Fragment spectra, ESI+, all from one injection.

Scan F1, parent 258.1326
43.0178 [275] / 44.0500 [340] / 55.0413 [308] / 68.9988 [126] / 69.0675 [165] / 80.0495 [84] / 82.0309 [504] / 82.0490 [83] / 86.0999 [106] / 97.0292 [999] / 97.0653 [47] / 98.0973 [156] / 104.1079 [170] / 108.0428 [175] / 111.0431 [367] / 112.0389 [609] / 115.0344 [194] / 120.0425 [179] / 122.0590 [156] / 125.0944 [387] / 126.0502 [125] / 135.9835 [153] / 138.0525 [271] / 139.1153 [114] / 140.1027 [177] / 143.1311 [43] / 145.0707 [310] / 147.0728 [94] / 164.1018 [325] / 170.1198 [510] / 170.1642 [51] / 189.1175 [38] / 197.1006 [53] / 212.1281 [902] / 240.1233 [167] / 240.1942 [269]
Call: Best ion formula, uncertain: C12H20NO5+. A better scan would help confirm this. (p = 0.81). It comes off at 26.2 min.
Fragment ions: 43.0178: C2H3O+ | 44.0500: C2H6N+ | 80.0495: C5H6N+ (C7H14O5 lost) | 97.0292: C5H5O2+ (C7H15NO3 lost) | 97.0653: C6H9O+ (C6H11NO4 lost) | 98.0973: C6H12N+ (C6H8O5 lost) | 111.0431: C6H7O2+ (C6H13NO3 lost) | 112.0389: C5H6NO2+ (C7H14O3 lost) | 122.0590: C7H8NO+ (C5H12O4 lost) | 212.1281: C11H18NO3+ (CH2O2 lost) | 240.1233: C12H18NO4+ (H2O lost)

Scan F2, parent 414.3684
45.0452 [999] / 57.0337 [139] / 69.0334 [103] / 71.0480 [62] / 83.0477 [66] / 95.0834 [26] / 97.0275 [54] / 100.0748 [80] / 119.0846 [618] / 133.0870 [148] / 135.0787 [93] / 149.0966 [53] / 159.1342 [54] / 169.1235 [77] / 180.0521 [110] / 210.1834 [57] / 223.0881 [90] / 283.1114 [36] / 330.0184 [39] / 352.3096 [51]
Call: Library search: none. Ranked ion formulas (unconfirmed): C23H48N3O3+, score 0.33. By mass alone: 149.0966 C10H13O+, 119.0846 C9H11+, 57.0337 C3H5O+. It comes off at 26.2 min.

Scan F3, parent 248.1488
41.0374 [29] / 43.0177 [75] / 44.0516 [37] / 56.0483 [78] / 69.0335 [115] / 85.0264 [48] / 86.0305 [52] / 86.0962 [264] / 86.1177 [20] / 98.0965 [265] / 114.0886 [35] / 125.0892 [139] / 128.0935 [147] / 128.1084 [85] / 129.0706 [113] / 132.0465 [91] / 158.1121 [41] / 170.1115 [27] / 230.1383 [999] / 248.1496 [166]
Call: Likely formula C11H21NO5 ([M+H]+, ion C11H22NO5+). (p = 0.84). It comes off at 26.4 min.
Fragment ions: 43.0177: C2H3O+ | 69.0335: C4H5O+ (C7H17NO4 lost) | 86.0962: C5H12N+ (C6H10O5 lost) | 98.0965: C6H12N+ (C5H10O5 lost) | 129.0706: C10H9+ (CH13NO5 lost) | 230.1383: C11H20NO4+ (H2O lost) | 248.1496: precursor
Chance of each structure for C11H21NO5 [M+H]+: OCC1OC(O)(CN2CCCCC2)C(O)C1O: 0.34 | 2-(hydroxymethyl)-6-piperidin-1-yloxane-3,4,5-triol, OCC1OC(N2CCCCC2)C(O)C(O)C1O: 0.04 | not listed: 0.62

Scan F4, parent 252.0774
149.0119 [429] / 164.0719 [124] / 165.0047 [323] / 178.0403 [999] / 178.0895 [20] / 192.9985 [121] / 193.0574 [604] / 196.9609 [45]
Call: Ion formula C9H15N3NaO2S+; adduct and structure open. Another ion of the same compound would help confirm this. Some main peaks are unassigned, so the spectrum may be mixed. It comes off at 26.7 min.

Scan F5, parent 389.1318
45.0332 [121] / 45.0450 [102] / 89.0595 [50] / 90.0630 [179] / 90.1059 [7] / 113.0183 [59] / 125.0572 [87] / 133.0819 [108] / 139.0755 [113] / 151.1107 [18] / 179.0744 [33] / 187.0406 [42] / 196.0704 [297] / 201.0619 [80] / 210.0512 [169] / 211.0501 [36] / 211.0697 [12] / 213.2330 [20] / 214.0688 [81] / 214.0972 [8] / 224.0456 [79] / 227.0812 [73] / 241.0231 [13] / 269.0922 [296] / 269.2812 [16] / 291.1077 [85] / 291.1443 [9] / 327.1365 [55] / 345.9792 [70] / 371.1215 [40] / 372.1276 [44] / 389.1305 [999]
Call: Tentatively 1-beta-D-Glucopyranosyl-L-tryptophan, NC(Cc1cn(C2OC(CO)C(O)C(O)C2O)c2ccccc12)C(=O)O or a related isomer (C17H22N2O7, [M+Na]+). Another ion of the same compound would help confirm this. (p = 0.58). It comes off at 26.9 min.
Fragment ions: 45.0332: C2H5O+ | 89.0595: C4H9O2+ | 125.0572: C5H10NaO2+ | 139.0755: C8H11O2+ | 151.1107: C10H15O+ | 201.0619: C8H11NO5+• | 210.0512: C11H9NNaO2+ (C6H13NO5 lost) | 211.0501: C12H7N2O2+ (C5H15NaO5 lost) | 211.0697: C7H12N2NaO4+ (C10H10O3 lost) | 214.0688: C7H13NNaO5+ (C10H9NO2 lost) | 227.0812: C13H11N2O2+ (C4H11NaO5 lost) | 241.0231: C10H6N2NaO4+ (C7H16O3 lost) | 269.0922: C15H13N2O3+ (C2H9NaO4 lost) | 291.1077: C13H18NNaO5+• | 371.1215: C17H20N2NaO6+ (H2O lost) | 372.1276: C17H21N2NaO6+• | 389.1305: precursor

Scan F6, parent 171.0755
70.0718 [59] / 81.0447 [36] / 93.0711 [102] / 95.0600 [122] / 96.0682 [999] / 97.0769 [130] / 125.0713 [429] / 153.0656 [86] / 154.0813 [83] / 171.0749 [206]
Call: Tentatively 1-methyl-5-imidazolelactic acid, Cn1cncc1CC(O)C(=O)O (C7H10N2O3, [M+H]+). Class: Azoles. (p = 0.62). It comes off at 27.1 min.
Fragment ions: 95.0600: C5H7N2+ (C2H4O3 lost) | 125.0713: C6H9N2O+ (CH2O2 lost) | 153.0656: C7H9N2O2+ (H2O lost) | 171.0749: precursor
Chance of each structure for C7H10N2O3 [M+H]+: 1-methyl-5-imidazolelactic acid, Cn1cncc1CC(O)C(=O)O: 0.62 | 2-hydroxy-3-(1-methylimidazol-4-yl)propanoic acid, Cn1cnc(CC(O)C(=O)O)c1: 0.07 | not listed: 0.31

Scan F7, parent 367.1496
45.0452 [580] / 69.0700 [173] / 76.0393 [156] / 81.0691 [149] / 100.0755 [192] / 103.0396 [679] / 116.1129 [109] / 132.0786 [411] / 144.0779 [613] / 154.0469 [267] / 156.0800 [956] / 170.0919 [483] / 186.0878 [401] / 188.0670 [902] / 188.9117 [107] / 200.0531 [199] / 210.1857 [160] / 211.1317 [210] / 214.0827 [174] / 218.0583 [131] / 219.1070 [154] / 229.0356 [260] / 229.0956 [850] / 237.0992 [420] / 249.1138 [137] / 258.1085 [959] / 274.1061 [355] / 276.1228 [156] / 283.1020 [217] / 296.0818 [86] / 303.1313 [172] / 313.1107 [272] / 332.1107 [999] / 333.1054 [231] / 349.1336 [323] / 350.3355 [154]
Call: Tentatively 1-beta-D-Glucopyranosyl-L-tryptophan, NC(Cc1cn(C2OC(CO)C(O)C(O)C2O)c2ccccc12)C(=O)O or a related isomer (C17H22N2O7, [M+H]+). A better scan would help confirm this. (p = 0.65). It comes off at 27.3 min.
Fragment ions: 69.0700: C5H9+ | 76.0393: C2H6NO2+ | 81.0691: C6H9+ | 100.0755: C5H10NO+ | 103.0396: C4H7O3+ | 156.0800: C11H10N+ | 211.1317: C12H19O3+ (C5H4N2O4 lost) | 214.0827: C10H14O5+• | 218.0583: C12H10O4+• | 229.0956: C13H13N2O2+ (C4H10O5 lost) | 237.0992: C12H15NO4+• | 258.1085: C12H18O6+• | 274.1061: C15H16NO4+ (C2H7NO3 lost) | 276.1228: C15H18NO4+ (C2H5NO3 lost) | 303.1313: C13H21NO7+• | 332.1107: C17H18NO6+ (H2O + NH3 lost)
Chance of each structure for C17H22N2O7 [M+H]+: 1-beta-D-Glucopyranosyl-L-tryptophan, NC(Cc1cn(C2OC(CO)C(O)C(O)C2O)c2ccccc12)C(=O)O: 0.29 | Tryptophan 2-C-mannoside, NC(Cc1c(C2OC(CO)C(O)C(O)C2O)[nH]c2ccccc12)C(=O)O: 0.04 | NC(Cc1c[nH]c2ccccc12)C(=O)OC1C(O)OC(CO)C(O)C1O: 0.03 | O=C(O)C1Cc2c([nH]c3ccccc23)C(C(O)C(O)C(O)C(O)CO)N1: 0.03 | not listed: 0.61

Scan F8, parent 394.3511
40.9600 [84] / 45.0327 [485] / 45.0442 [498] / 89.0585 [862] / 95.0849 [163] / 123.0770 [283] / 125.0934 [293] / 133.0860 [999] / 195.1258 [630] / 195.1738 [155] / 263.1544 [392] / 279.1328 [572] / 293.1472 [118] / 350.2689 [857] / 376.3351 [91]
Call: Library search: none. Formula: undetermined. By mass alone: 133.0860 C6H13O3+, 95.0849 C7H11+, 45.0327 C2H5O+. It comes off at 27.4 min.

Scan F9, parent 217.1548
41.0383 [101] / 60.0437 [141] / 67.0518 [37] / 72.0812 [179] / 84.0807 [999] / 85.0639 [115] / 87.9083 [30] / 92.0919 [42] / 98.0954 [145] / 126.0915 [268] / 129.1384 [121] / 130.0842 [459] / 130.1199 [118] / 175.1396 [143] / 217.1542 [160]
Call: Tentatively N2-acetyl,N6,N6-dimethyllysine, CC(=O)NC(CCCCN(C)C)C(=O)O (C10H20N2O3, [M+H]+). Class: Carboxylic acids and derivatives. (p = 0.66). It comes off at 27.5 min.
Fragment ions: 41.0383: C3H5+ (C7H16N2O3 lost) | 60.0437: C2H6NO+ (C8H15NO2 lost) | 72.0812: C4H10N+ (C6H11NO3 lost) | 84.0807: C5H10N+ (C5H11NO3 lost) | 85.0639: C5H9O+ (C5H12N2O2 lost) | 98.0954: C6H12N+ (C4H9NO3 lost) | 126.0915: C7H12NO+ (C3H9NO2 lost) | 129.1384: C7H17N2+ (C3H4O3 lost) | 217.1542: precursor
Chance of each structure for C10H20N2O3 [M+H]+: N2-acetyl,N6,N6-dimethyllysine, CC(=O)NC(CCCCN(C)C)C(=O)O: 0.66 | not listed: 0.34

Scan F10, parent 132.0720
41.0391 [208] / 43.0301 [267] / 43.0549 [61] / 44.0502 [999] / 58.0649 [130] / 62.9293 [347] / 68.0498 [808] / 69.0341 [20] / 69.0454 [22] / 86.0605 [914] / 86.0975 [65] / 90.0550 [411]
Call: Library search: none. Formula: undetermined. By mass alone: 58.0649 C3H8N+. It comes off at 28.1 min.

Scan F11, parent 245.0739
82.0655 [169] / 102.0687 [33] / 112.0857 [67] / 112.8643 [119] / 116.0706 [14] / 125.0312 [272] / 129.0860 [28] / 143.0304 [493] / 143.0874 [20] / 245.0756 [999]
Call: Best ion formula, uncertain: C7H14N2NaO6+. (p = 0.63). It comes off at 28.1 min.
Fragment ions: 82.0655: C5H8N+ (C2H6NNaO6 lost) | 125.0312: C3H6N2NaO2+ (C4H8O4 lost) | 245.0756: precursor
Chance of each structure for C7H14N2O6 [M+Na]+: Antibiotic SF 1933, NC(=O)NC(C=O)C(O)C(O)C(O)CO: 0.46 | not listed: 0.54

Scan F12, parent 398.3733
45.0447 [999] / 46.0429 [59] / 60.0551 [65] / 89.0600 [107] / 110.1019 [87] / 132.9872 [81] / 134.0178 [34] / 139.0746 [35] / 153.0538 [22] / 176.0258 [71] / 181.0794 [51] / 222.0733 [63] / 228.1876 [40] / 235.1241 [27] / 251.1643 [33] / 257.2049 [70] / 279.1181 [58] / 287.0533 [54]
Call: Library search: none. Ranked ion formulas (unconfirmed): C23H48N3O2+, score 0.22. By mass alone: 89.0600 C4H9O2+. It comes off at 28.1 min.

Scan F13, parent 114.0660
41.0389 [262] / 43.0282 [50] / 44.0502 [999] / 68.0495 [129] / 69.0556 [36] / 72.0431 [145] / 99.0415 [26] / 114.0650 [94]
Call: Tentatively Creatinine, CN1CC(=O)NC1=N or a related isomer (C4H7N3O, [M+H]+). (p = 0.67). It comes off at 28.2 min.
Fragment ions: 41.0389: C3H5+ (CH3N3O lost) | 44.0502: C2H6N+ (C2H2N2O lost) | 114.0650: precursor
Chance of each structure for C4H7N3O [M+H]+: Creatinine, CN1CC(=O)NC1=N: 0.48 | not listed: 0.52

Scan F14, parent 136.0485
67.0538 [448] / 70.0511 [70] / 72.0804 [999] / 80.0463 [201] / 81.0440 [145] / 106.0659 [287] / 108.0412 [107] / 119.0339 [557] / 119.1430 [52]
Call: Ion formula C4H7N3NaO+; adduct and structure open. Another ion of the same compound would help confirm this. Some main peaks are unassigned, so the spectrum may be mixed. It comes off at 28.2 min.

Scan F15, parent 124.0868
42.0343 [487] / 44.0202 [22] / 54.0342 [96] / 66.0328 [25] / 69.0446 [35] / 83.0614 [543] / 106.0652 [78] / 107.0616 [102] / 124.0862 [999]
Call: Ion formula C6H10N3+; adduct and structure open. A better scan would help confirm this. It comes off at 28.5 min.

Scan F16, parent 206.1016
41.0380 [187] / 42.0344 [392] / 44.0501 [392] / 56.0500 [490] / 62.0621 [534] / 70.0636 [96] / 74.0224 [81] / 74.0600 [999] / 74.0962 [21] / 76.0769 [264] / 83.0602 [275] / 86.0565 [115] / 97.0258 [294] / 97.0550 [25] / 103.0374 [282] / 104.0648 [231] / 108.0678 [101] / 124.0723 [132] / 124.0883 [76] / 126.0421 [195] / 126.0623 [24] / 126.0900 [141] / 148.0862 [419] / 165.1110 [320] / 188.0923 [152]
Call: Best ion formula, uncertain: C8H16NO5+. It comes off at 28.9 min.

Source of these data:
Source: Homo sapiens
Instrument: 6545 Q-TOF LC/MS
Study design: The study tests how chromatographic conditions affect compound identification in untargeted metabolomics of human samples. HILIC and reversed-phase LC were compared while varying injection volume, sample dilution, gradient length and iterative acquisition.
Dose: 5 uL injection
Project: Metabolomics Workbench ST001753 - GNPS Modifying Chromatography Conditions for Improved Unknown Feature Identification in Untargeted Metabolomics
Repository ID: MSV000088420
